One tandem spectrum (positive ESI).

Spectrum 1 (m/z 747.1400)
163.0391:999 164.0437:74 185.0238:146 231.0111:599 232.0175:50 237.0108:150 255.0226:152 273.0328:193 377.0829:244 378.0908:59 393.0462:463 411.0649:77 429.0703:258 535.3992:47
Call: Ranked ion formulas (unconfirmed): C41H28N2NaO9S+, score 0.12. tR 69 s.

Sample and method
Organism: Zea mays
MS platform: Q-Exactive
Run details: method: Q-Exactive LC-MS/MS; health: healthy
Dataset: 3D-Maize I
Accession: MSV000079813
